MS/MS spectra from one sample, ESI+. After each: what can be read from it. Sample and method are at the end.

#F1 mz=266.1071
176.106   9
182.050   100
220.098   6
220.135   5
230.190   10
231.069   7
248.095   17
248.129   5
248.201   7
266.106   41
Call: Best ion formula, uncertain: C11H16N5OS+. This spectrum alone may not be enough to confirm it. tR 3.9 min.
Peaks:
m/z 266.106 precursor
m/z 182.050 C6H8N5S+
Candidates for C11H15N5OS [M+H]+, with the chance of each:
CSc1nc(NCC=C(C)CO)c2[nH]cnc2n1 (44%)
none of these (56%)

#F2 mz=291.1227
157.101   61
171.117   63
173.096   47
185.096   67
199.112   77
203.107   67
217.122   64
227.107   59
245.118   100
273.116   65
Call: Neutral losses: CH2O2 to 245.118, CH2O2 + H2O to 227.107, C2H2O3 to 217.122. tR 4.0 min.

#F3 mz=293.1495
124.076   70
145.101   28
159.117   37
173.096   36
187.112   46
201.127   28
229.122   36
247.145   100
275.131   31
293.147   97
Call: Neutral losses: CH2O2 to 247.145. Candidate ion formulas, none certain: C15H21N2O4+ (64% of fragment height). The first would be C15H20N2O4 as [M+H]+. Assuming C15H21N2O4+: main product ions: 247.145 C14H19N2O2+, 187.112 C13H15O+, 173.096 C12H13O+, 159.117 C12H15+, 145.101 C11H13+, 124.076 C7H10NO+. tR 4.0 min.

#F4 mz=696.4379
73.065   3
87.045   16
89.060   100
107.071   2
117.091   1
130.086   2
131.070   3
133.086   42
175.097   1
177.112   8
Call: [M+NH4]+ of C30H62O16, probably HO-PEG15-OH, OCCOCCOCCOCCOCCOCCOCCOCCOCCOCCOCCOCCOCCOCCOCCO. Likely class: Organooxygen compounds. tR 4.2 min.
Peaks:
m/z 177.112 C8H17O4+ from *CCOCCOCCOCCO
m/z 133.086 C6H13O3+ from *CCOCCOCCO
m/z 89.060 C4H9O2+ from *CCOCCO
m/z 87.045 C4H7O2+
Candidates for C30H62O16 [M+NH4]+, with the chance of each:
HO-PEG15-OH, OCCOCCOCCOCCOCCOCCOCCOCCOCCOCCOCCOCCOCCOCCOCCO (89%)
none of these (11%)

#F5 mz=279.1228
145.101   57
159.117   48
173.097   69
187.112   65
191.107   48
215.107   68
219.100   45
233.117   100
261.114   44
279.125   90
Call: Neutral losses: CH2O2 to 233.117, CH2O2 + H2O to 215.107. Small ions: 159.117 C12H15+, 145.101 C11H13+. tR 3.8 min.

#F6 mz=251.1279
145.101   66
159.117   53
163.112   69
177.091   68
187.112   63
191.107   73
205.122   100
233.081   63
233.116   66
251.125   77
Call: Neutral losses: CH2O2 to 205.122, C2H4O2 to 191.107, CH2O2 + H2O to 187.112. Small ions: 163.112 C11H15O+, 159.117 C12H15+, 145.101 C11H13+. tR 4.3 min.

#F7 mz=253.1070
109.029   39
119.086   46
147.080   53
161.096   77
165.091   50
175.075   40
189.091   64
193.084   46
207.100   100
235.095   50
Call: Ion formula C13H17O5+; adduct and structure open. tR 3.5 min.
Peaks:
m/z 189.091 C12H13O2+
m/z 175.075 C11H11O2+
m/z 165.091 C10H13O2+
m/z 161.096 C11H13O+
m/z 147.080 C10H11O+
m/z 119.086 C9H11+
m/z 109.029 C6H5O2+

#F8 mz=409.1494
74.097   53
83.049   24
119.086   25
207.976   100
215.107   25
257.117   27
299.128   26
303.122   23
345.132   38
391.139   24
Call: Ion C20H25O9+, likely [M+H]+ of C20H24O9; structure open. A better scan would help confirm this. tR 4.1 min.
Peaks:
m/z 391.139 C20H23O8+
m/z 257.117 C16H17O3+
m/z 215.107 C14H15O2+
m/z 119.086 C9H11+
m/z 83.049 C5H7O+

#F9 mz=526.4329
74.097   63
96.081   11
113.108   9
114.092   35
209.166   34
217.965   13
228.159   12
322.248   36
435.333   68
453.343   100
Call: Small ions: 114.092 C6H12NO+, 113.108 C6H13N2+, 96.081 C6H10N+, 74.097 C4H12N+. tR 3.8 min.

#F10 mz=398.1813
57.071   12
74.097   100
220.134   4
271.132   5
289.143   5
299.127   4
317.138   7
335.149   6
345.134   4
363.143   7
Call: Best ion formula, uncertain: C19H28NO8+. tR 4.3 min.
Peaks:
m/z 345.134 C19H21O6+
m/z 317.138 C18H21O5+
m/z 289.143 C17H21O4+
m/z 74.097 C4H12N+
m/z 57.071 C4H9+

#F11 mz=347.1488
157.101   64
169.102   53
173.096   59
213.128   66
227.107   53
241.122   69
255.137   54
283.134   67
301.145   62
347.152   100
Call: Ion C19H23O6+, likely [M+H]+ of C19H22O6; structure open. tR 3.9 min.
Peaks:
m/z 347.152 precursor
m/z 301.145 C18H21O4+
m/z 283.134 C18H19O3+
m/z 227.107 C15H15O2+
m/z 213.128 C15H17O+
m/z 173.096 C12H13O+
m/z 169.102 C13H13+
m/z 157.101 C12H13+

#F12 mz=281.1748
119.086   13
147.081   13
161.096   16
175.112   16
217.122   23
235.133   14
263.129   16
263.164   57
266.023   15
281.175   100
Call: Ion C16H25O4+, likely [M+H]+ of C16H24O4; structure open. tR 4.3 min.
Peaks:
m/z 281.175 precursor
m/z 263.164 C16H23O3+
m/z 235.133 C14H19O3+
m/z 217.122 C14H17O2+
m/z 175.112 C12H15O+
m/z 161.096 C11H13O+
m/z 147.081 C10H11O+
m/z 119.086 C9H11+

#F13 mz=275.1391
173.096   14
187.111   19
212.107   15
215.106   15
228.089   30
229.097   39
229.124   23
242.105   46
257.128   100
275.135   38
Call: Ion C15H19N2O3+, likely [M+H]+ of C15H18N2O3; structure open. tR 4.1 min.
Peaks:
m/z 257.128 C15H17N2O2+
m/z 242.105 C14H14N2O2+•
m/z 215.106 C14H15O2+
m/z 212.107 C14H14NO+
m/z 187.111 C13H15O+
m/z 173.096 C12H13O+

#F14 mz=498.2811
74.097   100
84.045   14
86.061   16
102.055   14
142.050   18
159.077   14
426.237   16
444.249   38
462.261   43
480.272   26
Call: Neutral losses: H2O to 480.272, 2 H2O to 462.261. Candidate ion formulas, none certain: C24H40N3O8+ (90% of fragment height). The first would be C24H39N3O8 as [M+H]+. Assuming C24H40N3O8+: fragment formulas: 480.272 C24H38N3O7+, 462.261 C24H36N3O6+, 159.077 C6H11N2O3+, 142.050 C6H8NO3+, 102.055 C4H8NO2+, 86.061 C4H8NO+, 84.045 C4H6NO+, 74.097 C4H12N+. tR 4.0 min.

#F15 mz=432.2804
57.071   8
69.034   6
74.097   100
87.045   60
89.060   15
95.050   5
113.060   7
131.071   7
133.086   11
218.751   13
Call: Best ion formula, uncertain: C18H42NO10+. tR 3.8 min.
Peaks:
m/z 133.086 C6H13O3+
m/z 131.071 C6H11O3+
m/z 113.060 C6H9O2+
m/z 95.050 C6H7O+
m/z 89.060 C4H9O2+
m/z 87.045 C4H7O2+
m/z 69.034 C4H5O+
m/z 57.071 C4H9+

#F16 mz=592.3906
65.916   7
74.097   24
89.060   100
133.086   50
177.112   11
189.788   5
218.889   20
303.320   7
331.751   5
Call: Best ion formula, uncertain: C26H58NO13+. Likely class: Organooxygen compounds. tR 3.7 min.
Peaks:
m/z 177.112 C8H17O4+
m/z 133.086 C6H13O3+
m/z 89.060 C4H9O2+

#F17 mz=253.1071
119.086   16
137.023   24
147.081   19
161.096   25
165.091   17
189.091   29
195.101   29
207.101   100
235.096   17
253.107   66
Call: Ion C13H17O5+, likely [M+H]+ of C13H16O5; structure open. tR 4.0 min.
Peaks:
m/z 253.107 precursor
m/z 207.101 C12H15O3+
m/z 195.101 C11H15O3+
m/z 189.091 C12H13O2+
m/z 165.091 C10H13O2+
m/z 161.096 C11H13O+
m/z 147.081 C10H11O+
m/z 137.023 C7H5O3+
m/z 119.086 C9H11+

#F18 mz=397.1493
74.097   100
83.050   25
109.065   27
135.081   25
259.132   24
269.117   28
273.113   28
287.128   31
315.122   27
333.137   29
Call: Ion C19H25O9+, likely [M+H]+ of C19H24O9; structure open. tR 3.9 min.
Peaks:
m/z 287.128 C17H19O4+
m/z 273.113 C16H17O4+
m/z 135.081 C9H11O+
m/z 109.065 C7H9O+
m/z 83.050 C5H7O+

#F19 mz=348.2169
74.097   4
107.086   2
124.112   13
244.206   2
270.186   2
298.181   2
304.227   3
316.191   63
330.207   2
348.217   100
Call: Ion C20H30NO4+, likely [M+H]+ of C20H29NO4; structure open. tR 3.8 min.
Peaks:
m/z 348.217 precursor
m/z 316.191 C19H26NO3+
m/z 124.112 C8H14N+
m/z 74.097 C4H12N+

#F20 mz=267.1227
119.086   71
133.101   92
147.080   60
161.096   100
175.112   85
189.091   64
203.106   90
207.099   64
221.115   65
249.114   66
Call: Ion C14H19O5+, likely [M+H]+ of C14H18O5; structure open. tR 3.6 min.
Peaks:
m/z 249.114 C14H17O4+
m/z 203.106 C13H15O2+
m/z 189.091 C12H13O2+
m/z 175.112 C12H15O+
m/z 161.096 C11H13O+
m/z 147.080 C10H11O+
m/z 133.101 C10H13+
m/z 119.086 C9H11+
Candidates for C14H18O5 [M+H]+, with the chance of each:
CC1C(=O)OC2C(=O)C3(CCC(=O)O3)C(C)CCC12 (18%)
none of these (82%)

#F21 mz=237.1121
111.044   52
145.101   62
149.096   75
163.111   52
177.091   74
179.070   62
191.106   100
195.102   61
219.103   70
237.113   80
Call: Ion formula C13H17O4+; adduct and structure open. tR 3.8 min.
Peaks:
m/z 237.113 precursor
m/z 219.103 C13H15O3+
m/z 195.102 C11H15O3+
m/z 179.070 C10H11O3+
m/z 177.091 C11H13O2+
m/z 163.111 C11H15O+
m/z 149.096 C10H13O+
m/z 145.101 C11H13+
m/z 111.044 C6H7O2+

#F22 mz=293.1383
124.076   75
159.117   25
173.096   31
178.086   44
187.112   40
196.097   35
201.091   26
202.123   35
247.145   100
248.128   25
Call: Small ions: 173.096 C12H13O+, 159.117 C12H15+, 124.076 C7H10NO+. tR 4.0 min.

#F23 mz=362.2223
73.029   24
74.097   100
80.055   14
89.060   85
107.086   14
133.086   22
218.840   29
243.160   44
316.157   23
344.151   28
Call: Small ions: 107.086 C8H11+, 89.060 C4H9O2+, 74.097 C4H12N+, 73.029 C3H5O2+. tR 4.3 min.

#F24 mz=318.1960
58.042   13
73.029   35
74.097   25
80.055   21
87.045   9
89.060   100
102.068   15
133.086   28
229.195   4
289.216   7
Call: Small ions: 89.060 C4H9O2+, 87.045 C4H7O2+, 74.097 C4H12N+, 73.029 C3H5O2+. tR 4.0 min.

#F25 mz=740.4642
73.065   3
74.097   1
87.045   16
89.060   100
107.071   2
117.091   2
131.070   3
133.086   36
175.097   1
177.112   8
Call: [M+NH4]+ of C32H66O17, probably HO-PEG16-OH, OCCOCCOCCOCCOCCOCCOCCOCCOCCOCCOCCOCCOCCOCCOCCOCCO. Likely class: Organooxygen compounds. tR 4.3 min.
Peaks:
m/z 177.112 C8H17O4+ from *CCOCCOCCOCCO
m/z 133.086 C6H13O3+ from *CCOCCOCCO
m/z 89.060 C4H9O2+ from *CCOCCO
m/z 87.045 C4H7O2+
Candidates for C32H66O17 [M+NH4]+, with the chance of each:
HO-PEG16-OH, OCCOCCOCCOCCOCCOCCOCCOCCOCCOCCOCCOCCOCCOCCOCCOCCO (84%)
none of these (16%)

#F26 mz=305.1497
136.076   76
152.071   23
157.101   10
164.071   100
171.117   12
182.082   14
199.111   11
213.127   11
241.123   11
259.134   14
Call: Best ion formula, uncertain: C16H21N2O4+. This ion alone may not settle the call. tR 4.2 min.
Peaks:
m/z 199.111 C14H15O+
m/z 182.082 C9H12NO3+
m/z 171.117 C13H15+
m/z 164.071 C9H10NO2+
m/z 157.101 C12H13+
m/z 152.071 C8H10NO2+
m/z 136.076 C8H10NO+

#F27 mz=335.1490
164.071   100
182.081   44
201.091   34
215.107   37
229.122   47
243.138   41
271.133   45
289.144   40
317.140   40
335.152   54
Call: Neutral losses: H2O to 317.140, CH2O2 to 289.144, CH2O2 + H2O to 271.133. tR 4.3 min.

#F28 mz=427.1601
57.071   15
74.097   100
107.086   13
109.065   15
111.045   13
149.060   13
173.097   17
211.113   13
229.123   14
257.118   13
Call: Best ion formula, uncertain: C20H27O10+. This ion alone may not settle the call. tR 3.9 min.
Peaks:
m/z 257.118 C16H17O3+
m/z 229.123 C15H17O2+
m/z 211.113 C15H15O+
m/z 173.097 C12H13O+
m/z 149.060 C9H9O2+
m/z 111.045 C6H7O2+
m/z 109.065 C7H9O+
m/z 107.086 C8H11+
m/z 57.071 C4H9+

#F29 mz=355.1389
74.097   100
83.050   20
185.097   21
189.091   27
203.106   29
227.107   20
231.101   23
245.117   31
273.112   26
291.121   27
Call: Ion C17H23O8+, likely [M+H]+ of C17H22O8; structure open. tR 3.6 min.
Peaks:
m/z 273.112 C16H17O4+
m/z 245.117 C15H17O3+
m/z 231.101 C14H15O3+
m/z 227.107 C15H15O2+
m/z 203.106 C13H15O2+
m/z 189.091 C12H13O2+
m/z 185.097 C13H13O+
m/z 83.050 C5H7O+

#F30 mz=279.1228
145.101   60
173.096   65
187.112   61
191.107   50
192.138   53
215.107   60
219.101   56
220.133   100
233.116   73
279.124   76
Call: Ion C15H19O5+, likely [M+H]+ of C15H18O5; structure open. tR 4.3 min.
Peaks:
m/z 279.124 precursor
m/z 215.107 C14H15O2+
m/z 191.107 C12H15O2+
m/z 187.112 C13H15O+
m/z 173.096 C12H13O+
m/z 145.101 C11H13+

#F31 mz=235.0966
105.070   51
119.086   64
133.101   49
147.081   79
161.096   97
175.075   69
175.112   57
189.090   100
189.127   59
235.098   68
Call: Ion formula C13H15O4+; adduct and structure open. tR 3.6 min.
Peaks:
m/z 235.098 precursor
m/z 175.075 C11H11O2+
m/z 161.096 C11H13O+
m/z 147.081 C10H11O+
m/z 133.101 C10H13+
m/z 119.086 C9H11+
m/z 105.070 C8H9+

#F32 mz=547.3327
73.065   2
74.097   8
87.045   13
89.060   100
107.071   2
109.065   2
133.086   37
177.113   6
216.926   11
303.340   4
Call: [M+H]+ of C24H50O13, probably dodecaethylene glycol, OCCOCCOCCOCCOCCOCCOCCOCCOCCOCCOCCOCCO. Likely class: Organooxygen compounds. tR 3.7 min.
Peaks:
m/z 177.113 C8H17O4+ from *CCOCCOCCOCCO
m/z 133.086 C6H13O3+ from *CCOCCOCCO
m/z 89.060 C4H9O2+ from *CCOCCO
m/z 87.045 C4H7O2+
Candidates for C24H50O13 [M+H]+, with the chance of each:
dodecaethylene glycol, OCCOCCOCCOCCOCCOCCOCCOCCOCCOCCOCCOCCO (83%)
none of these (17%)

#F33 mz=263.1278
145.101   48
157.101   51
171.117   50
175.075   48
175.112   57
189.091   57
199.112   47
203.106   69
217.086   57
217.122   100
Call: Neutral losses: CH2O2 to 217.122, C2H6O to 217.086, CH2O2 + H2O to 199.112. Small ions: 171.117 C13H15+, 145.101 C11H13+. tR 3.9 min.

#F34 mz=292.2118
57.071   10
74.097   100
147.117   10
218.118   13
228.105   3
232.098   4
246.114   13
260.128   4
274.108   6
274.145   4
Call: Best ion formula, uncertain: C14H30NO5+. This ion alone may not settle the call. tR 3.8 min.
Peaks:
m/z 147.117 C11H15+
m/z 74.097 C4H12N+
m/z 57.071 C4H9+

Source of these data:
Source given for the study: environmental samples
Acquired on: Q Exactive HF
Preparation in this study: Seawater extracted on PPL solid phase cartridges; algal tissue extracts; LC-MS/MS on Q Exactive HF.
Setting: kelp forest site 2
Extract: PPL solid phase extraction
Water position: Benthos
Material: seawater dissolved organic matter
Data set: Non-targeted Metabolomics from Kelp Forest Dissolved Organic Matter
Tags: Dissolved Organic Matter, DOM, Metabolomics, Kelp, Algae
